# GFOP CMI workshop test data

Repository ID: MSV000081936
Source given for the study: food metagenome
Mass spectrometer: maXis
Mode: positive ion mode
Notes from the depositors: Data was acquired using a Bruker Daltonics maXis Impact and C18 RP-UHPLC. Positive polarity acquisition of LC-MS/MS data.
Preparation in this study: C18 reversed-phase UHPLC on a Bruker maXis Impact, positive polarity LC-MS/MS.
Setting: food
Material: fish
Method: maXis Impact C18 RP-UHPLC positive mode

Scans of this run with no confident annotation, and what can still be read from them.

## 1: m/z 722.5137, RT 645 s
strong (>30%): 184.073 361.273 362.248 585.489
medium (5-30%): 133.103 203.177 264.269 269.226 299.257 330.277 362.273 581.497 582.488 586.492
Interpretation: Tentative composition C41H73NO7P+. Class: Glycerophospholipids. Estimated probability 0.85.
Peak assignments: 264.269 C18H34N+; 269.226 C20H29+; 361.273 C23H37O3+; 362.248 C25H32NO+; 585.489 C38H65O4+ loss of C3H8NO3P

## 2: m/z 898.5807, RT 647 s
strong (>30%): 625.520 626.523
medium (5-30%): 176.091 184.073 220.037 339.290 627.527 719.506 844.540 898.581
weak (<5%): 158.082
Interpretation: Tentative composition C48H85NO12P+. Estimated probability 0.60.
Peak assignments: 158.082 C7H12NO3+; 220.037 C7H11NO5P+; 339.290 C21H39O3+; 625.520 C41H69O4+; 719.506 C35H76O12P+ loss of C13H9N; 898.581 C48H85NO12P+ precursor

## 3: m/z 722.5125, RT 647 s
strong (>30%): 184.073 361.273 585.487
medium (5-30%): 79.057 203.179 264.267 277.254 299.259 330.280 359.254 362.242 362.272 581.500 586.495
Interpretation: Tentative composition C41H73NO7P+. Class: Glycerophospholipids. Estimated probability 0.85.
Peak assignments: 203.179 C15H23+; 277.254 C19H33O+; 299.259 C18H35O3+; 330.280 C22H36NO+; 361.273 C23H37O3+; 585.487 C38H65O4+ loss of C3H8NO3P; 586.495 C34H69NO4P+ loss of C7H4O3
